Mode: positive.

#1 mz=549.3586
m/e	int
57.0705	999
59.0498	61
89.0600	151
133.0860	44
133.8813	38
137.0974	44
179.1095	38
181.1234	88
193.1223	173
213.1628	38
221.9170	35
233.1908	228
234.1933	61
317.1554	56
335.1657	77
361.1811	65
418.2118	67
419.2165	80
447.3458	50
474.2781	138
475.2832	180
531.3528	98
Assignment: Best ion formula, uncertain: C35H49O5+. Confidence 0.64. It comes off at 6.1 min.

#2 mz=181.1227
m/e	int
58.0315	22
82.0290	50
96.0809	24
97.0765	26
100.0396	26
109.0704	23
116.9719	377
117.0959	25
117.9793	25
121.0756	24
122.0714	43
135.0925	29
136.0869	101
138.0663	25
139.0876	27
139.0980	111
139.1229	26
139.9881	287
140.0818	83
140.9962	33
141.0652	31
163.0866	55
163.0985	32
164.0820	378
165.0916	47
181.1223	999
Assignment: By mass alone: 139.1229 C8H15N2+, 139.0876 C7H11N2O+. It comes off at 6.1 min.

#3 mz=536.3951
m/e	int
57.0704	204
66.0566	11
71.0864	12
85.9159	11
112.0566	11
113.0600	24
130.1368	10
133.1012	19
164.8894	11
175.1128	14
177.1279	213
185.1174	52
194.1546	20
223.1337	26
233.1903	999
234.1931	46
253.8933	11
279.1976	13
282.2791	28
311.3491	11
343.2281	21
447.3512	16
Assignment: Candidate ion formulas, none certain: C31H54NO6+, score 0.74. By mass alone: 57.0704 C4H9+. It comes off at 6.1 min.

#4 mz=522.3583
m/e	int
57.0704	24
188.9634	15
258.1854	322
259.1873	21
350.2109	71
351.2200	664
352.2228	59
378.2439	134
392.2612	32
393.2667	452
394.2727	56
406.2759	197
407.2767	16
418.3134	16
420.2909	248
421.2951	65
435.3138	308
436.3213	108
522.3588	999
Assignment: Candidate ion formulas, none certain: C33H48NO4+, score 0.51. It comes off at 6.2 min.

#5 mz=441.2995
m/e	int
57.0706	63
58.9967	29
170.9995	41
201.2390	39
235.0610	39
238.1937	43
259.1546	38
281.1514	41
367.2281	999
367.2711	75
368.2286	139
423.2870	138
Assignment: Best ion formula, uncertain: C28H41O4+. Confidence 0.82. It comes off at 6.4 min.

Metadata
Source given for the study: environmental samples
Mass spectrometer: Q Exactive
Preparation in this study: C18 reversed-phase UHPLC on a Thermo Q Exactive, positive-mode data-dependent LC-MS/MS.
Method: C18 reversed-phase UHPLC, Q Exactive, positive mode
Study: EMP 500 Metabolomics
Keywords: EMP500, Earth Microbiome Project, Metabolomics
